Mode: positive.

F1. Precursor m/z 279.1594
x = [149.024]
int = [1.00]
ann = ["C8H5O3+"]
Assignment: [M+H]+ of C16H22O4; a weak lead is Dibutyl phthalate, CCCCOC(=O)c1ccccc1C(=O)OCCCC or something close to it. Likely class: Benzene and substituted derivatives. Observed at 1.8 min. Energy setting: 30.
Structure candidates for C16H22O4 [M+H]+, most likely first: 0.44 Dibutyl phthalate, CCCCOC(=O)c1ccccc1C(=O)OCCCC; 0.04 Octyl hydrogen phthalate, CCCCCCCCOC(=O)c1ccccc1C(=O)O; 0.04 Diisobutyl phthalate, CC(C)COC(=O)c1ccccc1C(=O)OCC(C)C; 0.48 something else

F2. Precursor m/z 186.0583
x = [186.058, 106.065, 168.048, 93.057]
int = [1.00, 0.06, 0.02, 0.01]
ann = ["precursor", "C7H8N+ loss of CH4O2S", "C8H10NOS+ loss of H2O", "C6H7N+•"]
Assignment: Best ion formula, uncertain: C8H12NO2S+. This spectrum alone may not be enough to confirm it. Observed at 1.8 min. Energy setting: 30.

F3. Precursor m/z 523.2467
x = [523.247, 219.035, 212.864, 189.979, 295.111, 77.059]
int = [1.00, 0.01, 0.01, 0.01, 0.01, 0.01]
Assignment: The ion is C29H40KO6+. This ion alone may not settle the call. Observed at 1.9 min. Energy setting: 30.

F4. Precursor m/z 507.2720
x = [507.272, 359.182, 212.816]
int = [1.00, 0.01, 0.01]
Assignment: Best ion formula, uncertain: C29H40NaO6+. Observed at 1.9 min. Energy setting: 30.

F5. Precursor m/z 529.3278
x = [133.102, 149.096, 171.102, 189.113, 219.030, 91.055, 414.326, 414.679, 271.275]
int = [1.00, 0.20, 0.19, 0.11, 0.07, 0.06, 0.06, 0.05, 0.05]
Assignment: Ranked ion formulas (unconfirmed): C30H45N2O6+ (score 0.75, explains 86%). Assuming C30H45N2O6+: assigned ions: 271.275 C16H35N2O+, 189.113 C9H17O4+, 171.102 C9H15O3+, 149.096 C10H13O+, 133.102 C10H13+, 91.055 C7H7+. Observed at 1.9 min. Energy setting: 30.

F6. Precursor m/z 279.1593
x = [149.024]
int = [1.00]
ann = ["C8H5O3+"]
Assignment: [M+H]+ of C16H22O4; a weak lead is Dibutyl phthalate, CCCCOC(=O)c1ccccc1C(=O)OCCCC or something close to it. Likely class: Benzene and substituted derivatives. Observed at 1.9 min. Energy setting: 30.
Structure candidates for C16H22O4 [M+H]+, most likely first: 0.47 Dibutyl phthalate, CCCCOC(=O)c1ccccc1C(=O)OCCCC; 0.05 Diisobutyl phthalate, CC(C)COC(=O)c1ccccc1C(=O)OCC(C)C; 0.05 Octyl hydrogen phthalate, CCCCCCCCOC(=O)c1ccccc1C(=O)O; 0.43 something else

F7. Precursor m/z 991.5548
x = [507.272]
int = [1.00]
ann = ["C29H40NaO6+"]
Assignment: [2M+Na]+ of C29H40O6; a weak lead is CCCc1ccc(C2OC(C(O)CO)C3OC(c4ccc(CCC)cc4)OC(CCC)C3O2)cc1 or something close to it. This ion alone may not settle the call. Observed at 1.9 min. Energy setting: 30.

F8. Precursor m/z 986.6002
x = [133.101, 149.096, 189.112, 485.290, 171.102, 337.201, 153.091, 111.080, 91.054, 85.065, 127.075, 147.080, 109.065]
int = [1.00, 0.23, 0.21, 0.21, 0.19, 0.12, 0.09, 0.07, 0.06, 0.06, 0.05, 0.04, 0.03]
ann = ["C10H13+", "C10H13O+", "C9H17O4+", "C29H41O6+", "C9H15O3+", "C19H29O5+", "C9H13O2+", "C7H11O+", "C7H7+ benzyl/tropylium", "C5H9O+", "C7H11O2+", "C10H11O+", ""]
Assignment: Likely CCCc1ccc(C2OC(C(O)CO)C3OC(c4ccc(CCC)cc4)OC(CCC)C3O2)cc1 (C29H40O6, [2M+NH4]+). This ion alone may not settle the call. Observed at 1.9 min. Energy setting: 30.

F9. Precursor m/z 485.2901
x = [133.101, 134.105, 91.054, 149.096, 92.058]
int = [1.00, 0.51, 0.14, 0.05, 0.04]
ann = ["C10H13+", "", "C7H7+ benzyl/tropylium", "C10H13O+", ""]
Assignment: Likely CCCc1ccc(C2OC(C(O)CO)C3OC(c4ccc(CCC)cc4)OC(CCC)C3O2)cc1 (C29H40O6, [M+H]+). Likely class: Benzene and substituted derivatives. Observed at 1.9 min. Energy setting: 30.
Structure candidates for C29H40O6 [M+H]+, most likely first: 0.73 CCCc1ccc(C2OC(C(O)CO)C3OC(c4ccc(CCC)cc4)OC(CCC)C3O2)cc1; 0.27 something else

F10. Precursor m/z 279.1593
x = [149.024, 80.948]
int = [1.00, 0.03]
ann = ["C8H5O3+", ""]
Assignment: [M+H]+ of C16H22O4; a weak lead is Dibutyl phthalate, CCCCOC(=O)c1ccccc1C(=O)OCCCC or something close to it. Likely class: Benzene and substituted derivatives. Observed at 1.9 min. Energy setting: 30.
Structure candidates for C16H22O4 [M+H]+, most likely first: 0.47 Dibutyl phthalate, CCCCOC(=O)c1ccccc1C(=O)OCCCC; 0.05 Octyl hydrogen phthalate, CCCCCCCCOC(=O)c1ccccc1C(=O)O; 0.05 Diisobutyl phthalate, CC(C)COC(=O)c1ccccc1C(=O)OCC(C)C; 0.03 Butyl isobutyl phthalate, CCCCOC(=O)c1ccccc1C(=O)OCC(C)C; 0.40 something else

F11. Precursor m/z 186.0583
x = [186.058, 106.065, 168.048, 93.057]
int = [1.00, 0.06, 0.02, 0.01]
ann = ["precursor", "C7H8N+ loss of CH4O2S", "C8H10NOS+ loss of H2O", "C6H7N+•"]
Assignment: Best ion formula, uncertain: C8H12NO2S+. This spectrum alone may not be enough to confirm it. Observed at 1.9 min. Energy setting: 30.

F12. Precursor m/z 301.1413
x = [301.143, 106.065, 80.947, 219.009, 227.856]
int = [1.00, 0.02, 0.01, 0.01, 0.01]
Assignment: The ion is C16H22NaO4+. This scan alone may not settle the call. Observed at 1.9 min. Energy setting: 30.

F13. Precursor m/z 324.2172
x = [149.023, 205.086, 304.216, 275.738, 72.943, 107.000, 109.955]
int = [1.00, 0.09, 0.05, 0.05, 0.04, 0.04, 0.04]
ann = ["C8H5O3+", "", "", "", "", "", ""]
Assignment: Likely formula C18H26O4 ([M+NH4]+, ion C18H30NO4+). Likely class: Benzene and substituted derivatives. Observed at 1.9 min. Energy setting: 30.
Structure candidates for C18H26O4 [M+NH4]+, most likely first: 0.13 1-O-butyl 2-O-hexyl benzene-1,2-dicarboxylate, CCCCCCOC(=O)c1ccccc1C(=O)OCCCC; 0.87 something else

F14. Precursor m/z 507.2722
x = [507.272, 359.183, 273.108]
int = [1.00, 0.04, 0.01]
ann = ["precursor", "C19H28NaO5+", ""]
Assignment: Tentatively CCCc1ccc(C2OC(C(O)CO)C3OC(c4ccc(CCC)cc4)OC(CCC)C3O2)cc1 (C29H40O6, [M+Na]+). Observed at 2.0 min. Energy setting: 30.
Structure candidates for C29H40O6 [M+Na]+, most likely first: 0.55 CCCc1ccc(C2OC(C(O)CO)C3OC(c4ccc(CCC)cc4)OC(CCC)C3O2)cc1; 0.45 something else

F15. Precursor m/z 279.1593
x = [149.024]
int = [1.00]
ann = ["C8H5O3+"]
Assignment: [M+H]+ of C16H22O4; a weak lead is Dibutyl phthalate, CCCCOC(=O)c1ccccc1C(=O)OCCCC or something close to it. Observed at 2.0 min. Energy setting: 30.
Structure candidates for C16H22O4 [M+H]+, most likely first: 0.47 Dibutyl phthalate, CCCCOC(=O)c1ccccc1C(=O)OCCCC; 0.05 Octyl hydrogen phthalate, CCCCCCCCOC(=O)c1ccccc1C(=O)O; 0.05 Diisobutyl phthalate, CC(C)COC(=O)c1ccccc1C(=O)OCC(C)C; 0.43 something else

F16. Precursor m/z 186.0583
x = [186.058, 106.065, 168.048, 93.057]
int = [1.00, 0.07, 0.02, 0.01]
ann = ["precursor", "C7H8N+ loss of CH4O2S", "C8H10NOS+ loss of H2O", "C6H7N+•"]
Assignment: Best ion formula, uncertain: C8H12NO2S+. This spectrum alone may not be enough to confirm it. Observed at 2.0 min. Energy setting: 30.

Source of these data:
Organism or sample type: Arabidopsis thaliana
Mass spectrometer: Thermo Q Exactive HF hybrid Orbitrap
Method: lipidomics, CSH C18, positive mode
Material: plant tissue
Data set: Arabidopsis Nit1 knockout metabolomics
